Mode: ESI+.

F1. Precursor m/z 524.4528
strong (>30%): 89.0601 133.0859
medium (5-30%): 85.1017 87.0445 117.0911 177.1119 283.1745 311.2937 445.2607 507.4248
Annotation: Tentatively CCCCCCCCCCCCCCCCOCCOCCOCCOCCOCCOCCO or a related isomer (C28H58O7, [M+NH4]+). Class: Organooxygen compounds. Confidence 0.56. Retention 6.0 min.
Peak formulas, by exact mass: 507.4248 C28H59O7+ loss of NH3; 283.1745 C12H27O7+; 117.0911 C6H13O2+; 87.0445 C4H7O2+; 85.1017 C6H13+
Possible structures for C28H58O7 [M+NH4]+ (probability): CCCCCCCCCCCCCCCCOCCOCCOCCOCCOCCOCCO 0.56; something else 0.44

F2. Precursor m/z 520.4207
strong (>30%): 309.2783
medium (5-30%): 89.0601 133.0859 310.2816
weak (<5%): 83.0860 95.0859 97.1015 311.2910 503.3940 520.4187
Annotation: Ion C28H58NO7+, likely [M+NH4]+ of C28H54O7; structure open. Much of the strong signal is not assigned to this ion. Retention 6.0 min.

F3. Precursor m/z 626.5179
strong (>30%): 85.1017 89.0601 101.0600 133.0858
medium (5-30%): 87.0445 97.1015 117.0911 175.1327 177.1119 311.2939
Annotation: Ion C33H72NO9+, likely [M+NH4]+ of C33H68O9; structure open. Class: Organooxygen compounds. This scan alone may not settle the call. Confidence 0.88. Retention 6.0 min.
Peak formulas, by exact mass: 311.2939 C20H39O2+; 175.1327 C9H19O3+; 117.0911 C6H13O2+; 101.0600 C5H9O2+; 97.1015 C7H13+; 87.0445 C4H7O2+; 85.1017 C6H13+

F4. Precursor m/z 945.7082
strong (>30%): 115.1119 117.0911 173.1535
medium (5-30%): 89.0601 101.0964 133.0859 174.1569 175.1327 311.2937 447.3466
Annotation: Best ion formula, uncertain: C49H101O16+. This ion alone may not settle the call. Confidence 0.63. Retention 6.0 min.
Peak formulas, by exact mass: 447.3466 C28H47O4+; 311.2937 C20H39O2+; 175.1327 C9H19O3+; 173.1535 C10H21O2+; 117.0911 C6H13O2+; 115.1119 C7H15O+; 101.0964 C6H13O+; 89.0601 C4H9O2+

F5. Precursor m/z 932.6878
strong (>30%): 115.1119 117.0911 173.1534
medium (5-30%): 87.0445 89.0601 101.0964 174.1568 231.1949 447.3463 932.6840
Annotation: Best ion formula, uncertain: C47H98NO16+. This ion alone may not settle the call. Confidence 0.59. Retention 6.0 min.
Peak formulas, by exact mass: 932.6840 C47H98NO16+ (precursor); 447.3463 C28H47O4+; 231.1949 C13H27O3+; 173.1534 C10H21O2+; 117.0911 C6H13O2+; 115.1119 C7H15O+; 101.0964 C6H13O+; 89.0601 C4H9O2+; 87.0445 C4H7O2+

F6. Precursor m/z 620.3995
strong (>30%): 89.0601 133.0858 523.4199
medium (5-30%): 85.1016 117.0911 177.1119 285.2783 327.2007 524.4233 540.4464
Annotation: [M+NH4]+ of C28H58O11S; probably CCCCCCCCCCCCCCOCCOCCOCCOCCOCCOCCOCCOS(=O)(=O)O or a near isomer. Class: Organic sulfuric acids and derivatives. Confidence 0.71. Retention 6.0 min.
Peak formulas, by exact mass: 523.4199 C28H59O8+ loss of H3NO3S; 327.2007 C14H31O8+; 285.2783 C18H37O2+; 177.1119 C8H17O4+; 117.0911 C6H13O2+; 89.0601 C4H9O2+; 85.1016 C6H13+
Possible structures for C28H58O11S [M+NH4]+ (probability): CCCCCCCCCCCCCCOCCOCCOCCOCCOCCOCCOCCOS(=O)(=O)O 0.71; something else 0.29

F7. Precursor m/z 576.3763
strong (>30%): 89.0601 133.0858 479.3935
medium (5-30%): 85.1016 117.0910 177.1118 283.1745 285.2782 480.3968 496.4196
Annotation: Tentatively CCCCCCCCCCCCCCOCCOCCOCCOCCOCCOCCOS(=O)(=O)O or a related isomer (C26H54O10S, [M+NH4]+). Confidence 0.54. Retention 6.0 min.
Peak formulas, by exact mass: 479.3935 C26H55O7+ loss of H3NO3S; 285.2782 C18H37O2+; 283.1745 C12H27O7+; 177.1118 C8H17O4+; 117.0910 C6H13O2+; 89.0601 C4H9O2+; 85.1016 C6H13+
Possible structures for C26H54O10S [M+NH4]+ (probability): CCCCCCCCCCCCCCOCCOCCOCCOCCOCCOCCOS(=O)(=O)O 0.54; something else 0.46

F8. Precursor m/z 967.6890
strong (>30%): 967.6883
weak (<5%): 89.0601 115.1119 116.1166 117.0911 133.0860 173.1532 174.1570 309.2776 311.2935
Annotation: Best ion formula, uncertain: C49H100NaO16+. This ion alone may not settle the call. Confidence 0.68. Retention 6.0 min.
Peak formulas, by exact mass: 967.6883 C49H100NaO16+ (precursor); 311.2935 C20H39O2+; 173.1532 C10H21O2+; 117.0911 C6H13O2+; 115.1119 C7H15O+; 89.0601 C4H9O2+

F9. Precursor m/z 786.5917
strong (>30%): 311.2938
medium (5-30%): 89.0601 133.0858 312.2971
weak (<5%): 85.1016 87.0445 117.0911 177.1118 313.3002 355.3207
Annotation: Tentatively CCCCCCCCCCCCCCCCCC(=O)OCCOCCOCCOCCOCCOCCOCCOCCOCCOCCOCCO or a related isomer (C40H80O13, [M+NH4]+). Class: Fatty Acyls. Confidence 0.68. Retention 6.0 min.
Peak formulas, by exact mass: 311.2938 C20H39O2+; 89.0601 C4H9O2+
Possible structures for C40H80O13 [M+NH4]+ (probability): CCCCCCCCCCCCCCCCCC(=O)OCCOCCOCCOCCOCCOCCOCCOCCOCCOCCOCCO 0.68; something else 0.32

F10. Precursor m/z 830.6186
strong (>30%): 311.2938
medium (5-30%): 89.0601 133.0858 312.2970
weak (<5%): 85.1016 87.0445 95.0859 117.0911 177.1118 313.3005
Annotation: [M+NH4]+ of C42H84O14; probably CCCCCCCCCCCCCCCCCC(=O)OCCOCCOCCOCCOCCOCCOCCOCCOCCOCCOCCOCCO or a near isomer. Class: Fatty Acyls. Confidence 0.73. Retention 6.0 min.
Peak formulas, by exact mass: 311.2938 C20H39O2+; 177.1118 C8H17O4+; 89.0601 C4H9O2+; 87.0445 C4H7O2+
Possible structures for C42H84O14 [M+NH4]+ (probability): CCCCCCCCCCCCCCCCCC(=O)OCCOCCOCCOCCOCCOCCOCCOCCOCCOCCOCCOCCO 0.73; something else 0.27

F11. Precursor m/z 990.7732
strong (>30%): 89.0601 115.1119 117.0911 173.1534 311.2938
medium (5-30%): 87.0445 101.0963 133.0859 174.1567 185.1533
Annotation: Low-mass fragments fit 117.0911 C6H13O2+, 115.1119 C7H15O+, 101.0963 C6H13O+, 89.0601 C4H9O2+, 87.0445 C4H7O2+. Retention 6.0 min.

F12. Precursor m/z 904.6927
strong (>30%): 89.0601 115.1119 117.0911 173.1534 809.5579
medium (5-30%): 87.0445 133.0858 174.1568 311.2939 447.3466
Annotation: Best ion formula, uncertain: C46H98NO15+. Confidence 0.56. Retention 6.0 min.
Peak formulas, by exact mass: 447.3466 C28H47O4+; 311.2939 C20H39O2+; 173.1534 C10H21O2+; 117.0911 C6H13O2+; 115.1119 C7H15O+; 89.0601 C4H9O2+; 87.0445 C4H7O2+
Possible structures for C46H94O15 [M+NH4]+ (probability): CCCCOCC(C)OCC(C)OCC(C)OCC(C)OCC(C)OCC(C)OCC(C)OCC(C)OCC(C)OCC(C)OCC(C)OCC(C)OCC(C)OCC(C)O 0.15; CCCCOC(C)COC(C)COC(C)COC(C)COC(C)COC(C)COC(C)COC(C)COC(C)COC(C)COC(C)COC(C)COC(C)COC(C)CO 0.05; something else 0.80

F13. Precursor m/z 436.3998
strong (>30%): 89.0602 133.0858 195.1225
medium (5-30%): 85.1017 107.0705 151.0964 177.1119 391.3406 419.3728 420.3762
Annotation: Tentatively 2-[2-[2-(2-hexadecoxyethoxy)ethoxy]ethoxy]ethanol, CCCCCCCCCCCCCCCCOCCOCCOCCOCCO or a related isomer (C24H50O5, [M+NH4]+). Class: Organooxygen compounds. Confidence 0.53. Retention 6.1 min.
Peak formulas, by exact mass: 419.3728 C24H51O5+ loss of NH3; 391.3406 C22H47O5+ loss of C2H7N; 195.1225 C8H19O5+; 151.0964 C6H15O4+; 107.0705 C4H11O3+; 85.1017 C6H13+
Possible structures for C24H50O5 [M+NH4]+ (probability): 2-[2-[2-(2-hexadecoxyethoxy)ethoxy]ethoxy]ethanol, CCCCCCCCCCCCCCCCOCCOCCOCCOCCO 0.43; something else 0.57

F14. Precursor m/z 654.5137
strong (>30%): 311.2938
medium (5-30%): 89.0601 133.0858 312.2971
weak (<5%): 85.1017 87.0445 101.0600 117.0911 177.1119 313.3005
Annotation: [M+NH4]+ of C34H68O10; probably CCCCCCCCCCCCCCCCCC(=O)OCCOCCOCCOCCOCCOCCOCCOCCO or a near isomer. Class: Fatty Acyls. Confidence 0.74. Retention 6.1 min.
Peak formulas, by exact mass: 311.2938 C20H39O2+
Possible structures for C34H68O10 [M+NH4]+ (probability): CCCCCCCCCCCCCCCCCC(=O)OCCOCCOCCOCCOCCOCCOCCOCCO 0.74; something else 0.26

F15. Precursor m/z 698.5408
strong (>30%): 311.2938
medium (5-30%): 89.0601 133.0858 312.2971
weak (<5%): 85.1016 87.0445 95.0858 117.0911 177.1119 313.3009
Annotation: [M+NH4]+ of C36H72O11; probably CCCCCCCCCCCCCCCCCC(=O)OCCOCCOCCOCCOCCOCCOCCOCCOCCO or a near isomer. Confidence 0.74. Retention 6.1 min.
Peak formulas, by exact mass: 311.2938 C20H39O2+; 89.0601 C4H9O2+
Possible structures for C36H72O11 [M+NH4]+ (probability): CCCCCCCCCCCCCCCCCC(=O)OCCOCCOCCOCCOCCOCCOCCOCCOCCO 0.74; something else 0.26

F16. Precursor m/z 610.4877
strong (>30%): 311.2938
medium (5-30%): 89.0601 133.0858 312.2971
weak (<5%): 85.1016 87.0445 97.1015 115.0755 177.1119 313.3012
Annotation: Tentatively CCCCCCCCCCCCCCCCCC(=O)OCCOCCOCCOCCOCCOCCOCCO or a related isomer (C32H64O9, [M+NH4]+). Confidence 0.57. Retention 6.1 min.
Peak formulas, by exact mass: 311.2938 C20H39O2+
Possible structures for C32H64O9 [M+NH4]+ (probability): CCCCCCCCCCCCCCCCCC(=O)OCCOCCOCCOCCOCCOCCOCCO 0.57; something else 0.43

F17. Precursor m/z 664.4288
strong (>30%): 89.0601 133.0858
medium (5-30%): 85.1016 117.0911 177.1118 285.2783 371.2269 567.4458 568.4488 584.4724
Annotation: Tentatively CCCCCCCCCCCCCCOCCOCCOCCOCCOCCOCCOCCOCCOS(=O)(=O)O or a related isomer (C30H62O12S, [M+NH4]+). Class: Organic sulfuric acids and derivatives. Confidence 0.69. Retention 6.1 min.
Peak formulas, by exact mass: 567.4458 C30H63O9+ loss of H3NO3S; 371.2269 C16H35O9+; 285.2783 C18H37O2+; 177.1118 C8H17O4+; 117.0911 C6H13O2+; 89.0601 C4H9O2+; 85.1016 C6H13+
Possible structures for C30H62O12S [M+NH4]+ (probability): CCCCCCCCCCCCCCOCCOCCOCCOCCOCCOCCOCCOCCOS(=O)(=O)O 0.69; something else 0.31

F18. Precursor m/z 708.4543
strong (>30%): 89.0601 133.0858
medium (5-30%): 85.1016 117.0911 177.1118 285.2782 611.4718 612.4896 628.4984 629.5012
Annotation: Ion C32H70NO13S+, likely [M+NH4]+ of C32H66O13S; structure open. Class: Organic sulfuric acids and derivatives. Confidence 0.87. Retention 6.1 min.
Peak formulas, by exact mass: 611.4718 C32H67O10+ loss of H3NO3S; 285.2782 C18H37O2+; 177.1118 C8H17O4+; 117.0911 C6H13O2+; 89.0601 C4H9O2+; 85.1016 C6H13+
Possible structures for C32H66O13S [M+NH4]+ (probability): CCCCCCCCCCCCCCOCCOCCOCCOCCOCCOCCOCCOCCOCCOS(=O)(=O)O 0.50; something else 0.50

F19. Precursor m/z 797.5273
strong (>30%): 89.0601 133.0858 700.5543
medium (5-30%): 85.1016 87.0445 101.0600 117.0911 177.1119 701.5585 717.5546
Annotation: Low-mass fragments fit 117.0911 C6H13O2+, 101.0600 C5H9O2+, 89.0601 C4H9O2+, 87.0445 C4H7O2+, 85.1016 C6H13+. Retention 6.1 min.

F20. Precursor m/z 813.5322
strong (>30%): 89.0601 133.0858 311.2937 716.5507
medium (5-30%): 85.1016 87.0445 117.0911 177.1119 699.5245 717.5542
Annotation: Low-mass fragments fit 117.0911 C6H13O2+, 89.0601 C4H9O2+, 87.0445 C4H7O2+, 85.1016 C6H13+. Retention 6.1 min.

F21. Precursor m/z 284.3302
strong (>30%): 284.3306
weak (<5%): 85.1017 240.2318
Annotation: Best ion formula, uncertain: C19H42N+. This scan alone may not settle the call. Retention 6.1 min.

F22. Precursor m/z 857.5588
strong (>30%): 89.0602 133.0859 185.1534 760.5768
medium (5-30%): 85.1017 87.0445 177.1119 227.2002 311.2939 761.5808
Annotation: Low-mass fragments fit 89.0602 C4H9O2+, 87.0445 C4H7O2+, 85.1017 C6H13+. Retention 6.1 min.

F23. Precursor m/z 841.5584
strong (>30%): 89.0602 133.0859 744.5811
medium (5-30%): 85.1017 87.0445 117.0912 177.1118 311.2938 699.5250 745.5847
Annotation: Low-mass fragments fit 117.0912 C6H13O2+, 89.0602 C4H9O2+, 87.0445 C4H7O2+, 85.1017 C6H13+. Retention 6.1 min.

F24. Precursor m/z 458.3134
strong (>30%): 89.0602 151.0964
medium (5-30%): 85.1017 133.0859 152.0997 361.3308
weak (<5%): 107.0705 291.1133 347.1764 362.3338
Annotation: [M+NH4]+ of C21H44O7S; probably 2-[2-(2-pentadecoxyethoxy)ethoxy]ethyl hydrogen sulfate, CCCCCCCCCCCCCCCOCCOCCOCCOS(=O)(=O)O or a near isomer. Confidence 0.70. Retention 6.1 min.
Peak formulas, by exact mass: 361.3308 C21H45O4+ loss of H3NO3S; 151.0964 C6H15O4+; 89.0602 C4H9O2+; 85.1017 C6H13+
Possible structures for C21H44O7S [M+NH4]+ (probability): 2-[2-(2-pentadecoxyethoxy)ethoxy]ethyl hydrogen sulfate, CCCCCCCCCCCCCCCOCCOCCOCCOS(=O)(=O)O 0.70; something else 0.30

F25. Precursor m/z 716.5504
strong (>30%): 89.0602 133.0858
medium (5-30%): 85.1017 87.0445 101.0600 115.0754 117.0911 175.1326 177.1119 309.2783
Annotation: Tentatively CCCCCCCCCCCCCCOCCOCCOCCOCCOCCOCCOCCOCCOCCOCCOCCO or a related isomer (C36H74O12, [M+NH4]+). Class: Organooxygen compounds. Confidence 0.67. Retention 6.1 min.
Peak formulas, by exact mass: 309.2783 C20H37O2+; 177.1119 C8H17O4+; 175.1326 C9H19O3+; 117.0911 C6H13O2+; 115.0754 C6H11O2+; 101.0600 C5H9O2+; 89.0602 C4H9O2+; 87.0445 C4H7O2+; 85.1017 C6H13+
Possible structures for C36H74O12 [M+NH4]+ (probability): CCCCCCCCCCCCCCOCCOCCOCCOCCOCCOCCOCCOCCOCCOCCOCCO 0.67; something else 0.33

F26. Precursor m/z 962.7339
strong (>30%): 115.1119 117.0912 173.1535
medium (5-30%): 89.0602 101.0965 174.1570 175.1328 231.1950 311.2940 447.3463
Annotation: Best ion formula, uncertain: C49H104NO16+. Confidence 0.50. Retention 6.1 min.
Peak formulas, by exact mass: 447.3463 C28H47O4+; 311.2940 C20H39O2+; 231.1950 C13H27O3+; 175.1328 C9H19O3+; 173.1535 C10H21O2+; 117.0912 C6H13O2+; 115.1119 C7H15O+; 101.0965 C6H13O+; 89.0602 C4H9O2+
Possible structures for C49H100O16 [M+NH4]+ (probability): CCCCOCC(C)OCC(C)OCC(C)OCC(C)OCC(C)OCC(C)OCC(C)OCC(C)OCC(C)OCC(C)OCC(C)OCC(C)OCC(C)OCC(C)OCC(C)O (in silico) 0.13; something else 0.87

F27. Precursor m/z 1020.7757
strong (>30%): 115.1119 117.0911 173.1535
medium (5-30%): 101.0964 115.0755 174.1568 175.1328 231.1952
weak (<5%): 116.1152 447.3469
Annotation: Best ion formula, uncertain: C52H110NO17+. Confidence 0.64. Retention 6.1 min.
Peak formulas, by exact mass: 231.1952 C13H27O3+; 175.1328 C9H19O3+; 173.1535 C10H21O2+; 117.0911 C6H13O2+; 115.1119 C7H15O+; 115.0755 C6H11O2+; 101.0964 C6H13O+
Possible structures for C52H106O17 [M+NH4]+ (probability): CCCCOCC(C)OCC(C)OCC(C)OCC(C)OCC(C)OCC(C)OCC(C)OCC(C)OCC(C)OCC(C)OCC(C)OCC(C)OCC(C)OCC(C)OCC(C)OCC(C)O 0.48; something else 0.52

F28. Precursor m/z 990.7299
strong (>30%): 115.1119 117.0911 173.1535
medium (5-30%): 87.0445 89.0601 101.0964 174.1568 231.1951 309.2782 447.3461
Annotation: Low-mass fragments fit 117.0911 C6H13O2+, 115.1119 C7H15O+, 101.0964 C6H13O+, 89.0601 C4H9O2+, 87.0445 C4H7O2+. Retention 6.1 min.

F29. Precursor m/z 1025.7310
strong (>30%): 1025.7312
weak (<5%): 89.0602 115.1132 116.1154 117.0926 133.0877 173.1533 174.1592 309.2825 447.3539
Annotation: Low-mass fragments fit 174.1592 C8H20N3O+, 89.0602 C4H9O2+. Retention 6.1 min.

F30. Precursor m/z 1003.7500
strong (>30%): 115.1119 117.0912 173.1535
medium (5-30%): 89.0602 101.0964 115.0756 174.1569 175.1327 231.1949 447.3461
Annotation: Low-mass fragments fit 117.0912 C6H13O2+, 115.1119 C7H15O+, 115.0756 C6H11O2+, 101.0964 C6H13O+, 89.0602 C4H9O2+. Retention 6.1 min.

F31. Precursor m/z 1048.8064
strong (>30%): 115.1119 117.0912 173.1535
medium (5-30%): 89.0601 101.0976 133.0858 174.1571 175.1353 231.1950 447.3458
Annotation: Low-mass fragments fit 117.0912 C6H13O2+, 115.1119 C7H15O+, 89.0601 C4H9O2+. Retention 6.1 min.

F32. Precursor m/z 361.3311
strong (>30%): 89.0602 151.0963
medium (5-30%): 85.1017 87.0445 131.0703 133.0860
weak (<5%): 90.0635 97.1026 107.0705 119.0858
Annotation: Tentatively 2-[2-(2-pentadecoxyethoxy)ethoxy]ethanol, CCCCCCCCCCCCCCCOCCOCCOCCO or a related isomer (C21H44O4, [M+H]+). Class: Organooxygen compounds. Confidence 0.54. Retention 6.2 min.
Peak formulas, by exact mass: 151.0963 C6H15O4+; 131.0703 C6H11O3+; 119.0858 C9H11+; 107.0705 C4H11O3+; 87.0445 C4H7O2+; 85.1017 C6H13+
Possible structures for C21H44O4 [M+H]+ (probability): 2-[2-(2-pentadecoxyethoxy)ethoxy]ethanol, CCCCCCCCCCCCCCCOCCOCCOCCO 0.54; something else 0.46

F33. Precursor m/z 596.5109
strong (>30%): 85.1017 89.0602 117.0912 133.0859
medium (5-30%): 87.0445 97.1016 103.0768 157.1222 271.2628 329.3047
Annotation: Ion C32H70NO8+, likely [M+NH4]+ of C32H66O8; structure open. Class: Organooxygen compounds. Confidence 0.80. Retention 6.2 min.
Peak formulas, by exact mass: 271.2628 C17H35O2+; 157.1222 C9H17O2+; 117.0912 C6H13O2+; 97.1016 C7H13+; 87.0445 C4H7O2+; 85.1017 C6H13+
Possible structures for C32H66O8 [M+NH4]+ (probability): CCCCCCCCCCCCCCOCC(C)OCC(C)OCC(C)OCC(C)OCCOCCOCCO 0.26; something else 0.74

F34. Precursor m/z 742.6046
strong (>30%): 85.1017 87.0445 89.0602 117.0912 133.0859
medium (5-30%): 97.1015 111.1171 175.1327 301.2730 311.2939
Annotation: Ion C39H84NO11+, likely [M+NH4]+ of C39H80O11; structure open. Confidence 0.85. Retention 6.2 min.
Peak formulas, by exact mass: 311.2939 C20H39O2+; 301.2730 C18H37O3+; 175.1327 C9H19O3+; 117.0912 C6H13O2+; 111.1171 C8H15+; 97.1015 C7H13+; 87.0445 C4H7O2+; 85.1017 C6H13+

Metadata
Source given for the study: environmental samples
MS platform: Q Exactive
Study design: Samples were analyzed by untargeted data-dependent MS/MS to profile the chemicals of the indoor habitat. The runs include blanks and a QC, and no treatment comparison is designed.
Setting: roommates apartment
Extract: 50% ethanol swab
Material: surface swab
Study: MS Human Habitat Group 4
